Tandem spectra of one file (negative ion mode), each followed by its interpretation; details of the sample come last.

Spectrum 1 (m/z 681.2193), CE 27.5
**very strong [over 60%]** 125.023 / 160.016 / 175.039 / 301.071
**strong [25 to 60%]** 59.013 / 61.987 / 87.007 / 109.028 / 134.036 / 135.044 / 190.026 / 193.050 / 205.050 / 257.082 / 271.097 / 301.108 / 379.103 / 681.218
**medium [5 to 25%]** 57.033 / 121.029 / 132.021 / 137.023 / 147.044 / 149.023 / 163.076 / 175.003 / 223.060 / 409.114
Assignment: Composition C35H37O14-; not identified further. Estimated probability 0.99.
Annotated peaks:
- 121.029: C7H5O2-
- 134.036: C8H6O2-•
- 137.023: C7H5O3-
- 147.044: C9H7O2-
- 149.023: C8H5O3-
- 163.076: C10H11O2-
- 175.039: C10H7O3-
- 190.026: C10H6O4-•
- 193.050: C10H9O4-
- 205.050: C11H9O4-
- 223.060: C11H11O5-
- 257.082: C15H13O4-
- 271.097: C16H15O4-
- 301.071: C16H13O6-
- 301.108: C17H17O5-
- 379.103: C18H19O9-
- 409.114: C19H21O10-
- 681.218: C35H37O14- precursor

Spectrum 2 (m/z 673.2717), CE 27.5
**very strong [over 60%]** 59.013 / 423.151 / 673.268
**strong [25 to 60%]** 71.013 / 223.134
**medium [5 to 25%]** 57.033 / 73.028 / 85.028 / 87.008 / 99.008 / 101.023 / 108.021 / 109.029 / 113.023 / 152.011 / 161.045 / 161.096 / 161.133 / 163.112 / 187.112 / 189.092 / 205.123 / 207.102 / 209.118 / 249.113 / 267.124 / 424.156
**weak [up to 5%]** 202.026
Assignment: Formula candidates: C32H41N4O12- (91% of fragment height). Low-mass fragments fit 161.133 C12H17-, 108.021 C4H2N3O-.

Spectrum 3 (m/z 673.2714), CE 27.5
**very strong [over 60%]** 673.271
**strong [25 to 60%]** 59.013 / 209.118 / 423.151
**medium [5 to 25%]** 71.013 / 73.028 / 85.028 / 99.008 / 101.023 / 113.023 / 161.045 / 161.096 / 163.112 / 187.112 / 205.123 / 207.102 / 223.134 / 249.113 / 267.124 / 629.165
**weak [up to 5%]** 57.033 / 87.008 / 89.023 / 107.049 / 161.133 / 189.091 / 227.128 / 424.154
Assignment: Formula candidates: C32H41N4O12- (96% of fragment height).

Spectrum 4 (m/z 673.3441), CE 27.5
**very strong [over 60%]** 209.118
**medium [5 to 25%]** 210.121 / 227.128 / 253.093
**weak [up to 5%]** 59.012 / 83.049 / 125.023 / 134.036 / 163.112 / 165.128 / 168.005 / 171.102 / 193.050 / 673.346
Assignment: Probably MGDG 24:4;O4, C33H54O14, as [M-H]-. Estimated probability 0.75.
Annotated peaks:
- 209.118: C12H17O3-
- 227.128: C12H19O4-
- 253.093: C9H17O8-
- 673.346: C33H53O14- precursor

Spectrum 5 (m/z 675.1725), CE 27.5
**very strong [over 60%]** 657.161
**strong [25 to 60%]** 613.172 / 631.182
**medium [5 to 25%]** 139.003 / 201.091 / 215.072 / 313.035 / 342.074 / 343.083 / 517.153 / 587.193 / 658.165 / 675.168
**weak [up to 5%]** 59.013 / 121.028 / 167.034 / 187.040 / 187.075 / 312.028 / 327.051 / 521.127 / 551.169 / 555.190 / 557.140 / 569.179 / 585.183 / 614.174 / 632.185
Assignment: Best ion formula, uncertain: C35H31O14-. Estimated probability 0.81.
Annotated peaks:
- 201.091: C13H13O2-
- 215.072: C13H11O3-
- 313.035: C16H9O7-
- 342.074: C18H14O7-•
- 343.083: C18H15O7-
- 587.193: C33H31O10-
- 613.172: C34H29O11-
- 631.182: C34H31O12-
- 657.161: C35H29O13-
- 675.168: C35H31O14- precursor

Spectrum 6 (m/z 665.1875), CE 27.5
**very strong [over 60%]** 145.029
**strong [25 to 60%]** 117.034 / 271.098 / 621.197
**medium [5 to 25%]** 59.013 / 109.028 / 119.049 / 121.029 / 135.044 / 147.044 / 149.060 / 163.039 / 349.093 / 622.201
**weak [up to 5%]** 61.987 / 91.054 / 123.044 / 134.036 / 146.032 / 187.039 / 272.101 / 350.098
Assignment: Ion C34H33O14-, likely [M-H]- of C34H34O14; structure open. Estimated probability 0.76.
Annotated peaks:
- 119.049: C8H7O-
- 121.029: C7H5O2-
- 135.044: C8H7O2-
- 145.029: C9H5O2-
- 147.044: C9H7O2-
- 149.060: C9H9O2-
- 163.039: C9H7O3-
- 271.098: C16H15O4-
- 349.093: C17H17O8-
- 621.197: C33H33O12-

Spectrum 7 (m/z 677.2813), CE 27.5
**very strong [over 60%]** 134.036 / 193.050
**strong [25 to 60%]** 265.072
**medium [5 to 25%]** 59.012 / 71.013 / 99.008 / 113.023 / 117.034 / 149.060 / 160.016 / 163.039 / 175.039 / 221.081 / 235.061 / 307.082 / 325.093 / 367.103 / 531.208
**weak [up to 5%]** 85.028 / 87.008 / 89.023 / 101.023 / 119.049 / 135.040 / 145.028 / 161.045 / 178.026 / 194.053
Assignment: Not annotated.

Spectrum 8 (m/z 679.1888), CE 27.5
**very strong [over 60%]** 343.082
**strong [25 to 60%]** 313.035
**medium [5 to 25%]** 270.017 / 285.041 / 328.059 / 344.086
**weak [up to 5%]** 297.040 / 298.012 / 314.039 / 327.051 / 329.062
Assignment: Best ion formula, uncertain: C31H35O17-. Estimated probability 0.84.
Annotated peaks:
- 285.041: C15H9O6-
- 313.035: C16H9O7-
- 328.059: C17H12O7-•
- 343.082: C18H15O7-

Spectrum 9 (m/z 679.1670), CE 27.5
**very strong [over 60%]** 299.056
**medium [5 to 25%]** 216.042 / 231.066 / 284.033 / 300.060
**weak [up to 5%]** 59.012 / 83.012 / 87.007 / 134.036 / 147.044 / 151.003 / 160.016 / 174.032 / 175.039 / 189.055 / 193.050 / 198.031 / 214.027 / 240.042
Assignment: Ion C34H31O15-, likely [M-H]- of C34H32O15; structure open. Estimated probability 0.74.
Annotated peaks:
- 231.066: C13H11O4-
- 284.033: C15H8O6-•
- 299.056: C16H11O6-

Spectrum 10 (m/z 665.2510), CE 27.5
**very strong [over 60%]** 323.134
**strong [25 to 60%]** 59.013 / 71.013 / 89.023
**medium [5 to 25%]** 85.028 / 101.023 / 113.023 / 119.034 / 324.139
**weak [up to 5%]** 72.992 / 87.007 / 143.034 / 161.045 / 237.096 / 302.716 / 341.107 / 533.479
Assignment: Formula candidates: C26H41N4O16- (90% of fragment height).

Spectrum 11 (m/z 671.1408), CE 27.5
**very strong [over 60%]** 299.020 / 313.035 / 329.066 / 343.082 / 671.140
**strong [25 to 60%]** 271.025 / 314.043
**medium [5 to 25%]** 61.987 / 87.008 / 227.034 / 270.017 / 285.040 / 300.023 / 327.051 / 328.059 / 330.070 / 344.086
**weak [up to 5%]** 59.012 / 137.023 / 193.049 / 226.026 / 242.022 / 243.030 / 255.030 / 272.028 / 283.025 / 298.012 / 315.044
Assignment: Best ion formula, uncertain: C35H27O14-. Estimated probability 0.78.
Annotated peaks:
- 227.034: C13H7O4-
- 243.030: C13H7O5-
- 285.040: C15H9O6-
- 313.035: C16H9O7-
- 314.043: C16H10O7-•
- 327.051: C17H11O7-
- 328.059: C17H12O7-•
- 329.066: C17H13O7-
- 343.082: C18H15O7-
- 671.140: C35H27O14- precursor

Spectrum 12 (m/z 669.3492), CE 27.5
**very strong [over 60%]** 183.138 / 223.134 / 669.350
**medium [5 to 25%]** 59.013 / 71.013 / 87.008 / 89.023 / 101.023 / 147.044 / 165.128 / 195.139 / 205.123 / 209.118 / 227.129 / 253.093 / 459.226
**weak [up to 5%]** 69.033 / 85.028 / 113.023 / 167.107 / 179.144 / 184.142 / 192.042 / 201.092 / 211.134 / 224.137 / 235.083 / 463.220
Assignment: Tentatively the lipid MGDG 25:5;O3 (C34H54O13, [M-H]-). Estimated probability 0.51.
Annotated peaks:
- 147.044: C9H7O2-
- 165.128: C11H17O-
- 179.144: C12H19O-
- 183.138: C11H19O2-
- 195.139: C12H19O2-
- 205.123: C13H17O2-
- 209.118: C12H17O3-
- 223.134: C13H19O3-
- 227.129: C12H19O4-
- 253.093: C9H17O8-
- 669.350: C34H53O13- precursor

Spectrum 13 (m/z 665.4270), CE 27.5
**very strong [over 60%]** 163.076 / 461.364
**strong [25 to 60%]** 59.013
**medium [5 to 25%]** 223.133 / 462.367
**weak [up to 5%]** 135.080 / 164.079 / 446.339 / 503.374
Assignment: Best ion formula, uncertain: C37H61O10-. Estimated probability 0.70.
Annotated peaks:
- 163.076: C10H11O2-
- 223.133: C13H19O3-
- 461.364: C29H49O4-

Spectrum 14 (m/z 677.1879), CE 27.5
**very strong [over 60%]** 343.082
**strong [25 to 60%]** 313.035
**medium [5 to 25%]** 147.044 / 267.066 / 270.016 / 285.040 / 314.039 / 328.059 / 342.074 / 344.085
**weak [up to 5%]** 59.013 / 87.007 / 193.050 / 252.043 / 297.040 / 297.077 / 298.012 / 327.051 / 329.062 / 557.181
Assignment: Best ion formula, uncertain: C35H33O14-. Estimated probability 0.77.
Annotated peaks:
- 147.044: C9H7O2-
- 267.066: C16H11O4-
- 285.040: C15H9O6-
- 313.035: C16H9O7-
- 328.059: C17H12O7-•
- 343.082: C18H15O7-

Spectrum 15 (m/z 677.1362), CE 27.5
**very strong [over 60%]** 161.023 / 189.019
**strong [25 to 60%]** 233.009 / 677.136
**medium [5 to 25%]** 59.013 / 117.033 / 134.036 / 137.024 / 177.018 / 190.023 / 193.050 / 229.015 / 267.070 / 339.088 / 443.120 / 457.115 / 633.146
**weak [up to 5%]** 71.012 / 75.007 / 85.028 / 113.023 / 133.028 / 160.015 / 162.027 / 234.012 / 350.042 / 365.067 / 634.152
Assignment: Best ion formula, uncertain: C30H29O18-. Estimated probability 0.83.
Annotated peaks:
- 137.024: C7H5O3-
- 161.023: C9H5O3-
- 177.018: C9H5O4-
- 193.050: C10H9O4-
- 339.088: C19H15O6-
- 365.067: C20H13O7-
- 443.120: C19H23O12-
- 457.115: C23H21O10-
- 633.146: C29H29O16-
- 677.136: C30H29O18- precursor

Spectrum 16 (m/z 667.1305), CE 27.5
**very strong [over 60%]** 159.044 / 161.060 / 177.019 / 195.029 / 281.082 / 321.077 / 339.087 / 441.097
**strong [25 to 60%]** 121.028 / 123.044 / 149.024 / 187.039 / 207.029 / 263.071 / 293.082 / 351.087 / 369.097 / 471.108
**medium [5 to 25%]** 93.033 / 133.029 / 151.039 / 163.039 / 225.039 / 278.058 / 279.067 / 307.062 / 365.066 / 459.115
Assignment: Best ion formula, uncertain: C32H27O16-. Estimated probability 0.78.
Annotated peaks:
- 123.044: C7H7O2-
- 133.029: C8H5O2-
- 149.024: C8H5O3-
- 151.039: C8H7O3-
- 159.044: C10H7O2-
- 161.060: C10H9O2-
- 163.039: C9H7O3-
- 177.019: C9H5O4-
- 187.039: C11H7O3-
- 195.029: C9H7O5-
- 207.029: C10H7O5-
- 263.071: C17H11O3-
- 278.058: C17H10O4-•
- 281.082: C17H13O4-
- 293.082: C18H13O4-
- 307.062: C18H11O5-
- 321.077: C19H13O5-
- 339.087: C19H15O6-
- 351.087: C20H15O6-
- 365.066: C20H13O7-
- 369.097: C20H17O7-
- 441.097: C26H17O7-
- 471.108: C27H19O8-

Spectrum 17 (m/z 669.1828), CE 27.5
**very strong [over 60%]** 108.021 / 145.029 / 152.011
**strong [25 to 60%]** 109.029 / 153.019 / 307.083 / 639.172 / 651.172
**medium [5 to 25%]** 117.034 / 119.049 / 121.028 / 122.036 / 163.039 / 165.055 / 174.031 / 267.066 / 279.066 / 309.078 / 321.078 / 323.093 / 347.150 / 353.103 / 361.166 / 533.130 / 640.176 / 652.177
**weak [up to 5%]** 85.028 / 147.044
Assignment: Ion C33H33O15-, likely [M-H]- of C33H34O15; structure open. Estimated probability 0.88.
Annotated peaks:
- 109.029: C6H5O2-
- 145.029: C9H5O2-
- 147.044: C9H7O2-
- 152.011: C7H4O4-•
- 153.019: C7H5O4-
- 165.055: C9H9O3-
- 267.066: C16H11O4-
- 279.066: C17H11O4-
- 307.083: C15H15O7-
- 321.078: C19H13O5-
- 323.093: C19H15O5-
- 347.150: C19H23O6-
- 353.103: C20H17O6-
- 361.166: C20H25O6-
- 533.130: C25H25O13-
- 639.172: C32H31O14-
- 651.172: C33H31O14-

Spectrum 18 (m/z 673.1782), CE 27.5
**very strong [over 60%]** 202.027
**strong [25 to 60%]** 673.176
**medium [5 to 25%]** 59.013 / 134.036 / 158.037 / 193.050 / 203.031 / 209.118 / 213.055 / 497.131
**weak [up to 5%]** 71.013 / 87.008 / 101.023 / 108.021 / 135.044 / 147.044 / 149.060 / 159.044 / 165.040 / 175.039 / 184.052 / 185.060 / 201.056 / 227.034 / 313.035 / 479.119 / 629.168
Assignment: Best ion formula, uncertain: C32H33O16-. Estimated probability 0.82.
Annotated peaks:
- 134.036: C8H6O2-•
- 158.037: C10H6O2-•
- 193.050: C10H9O4-
- 202.027: C11H6O4-•
- 209.118: C12H17O3-
- 213.055: C13H9O3-
- 497.131: C22H25O13-
- 673.176: C32H33O16- precursor

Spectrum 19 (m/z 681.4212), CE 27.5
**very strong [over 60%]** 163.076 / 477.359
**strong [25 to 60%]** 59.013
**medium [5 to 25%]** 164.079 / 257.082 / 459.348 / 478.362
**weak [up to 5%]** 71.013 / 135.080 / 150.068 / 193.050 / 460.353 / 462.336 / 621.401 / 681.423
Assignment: Best ion formula, uncertain: C37H61O11-. Estimated probability 0.85.
Annotated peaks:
- 163.076: C10H11O2-
- 257.082: C15H13O4-
- 459.348: C29H47O4-
- 477.359: C29H49O5-
- 681.423: C37H61O11- precursor
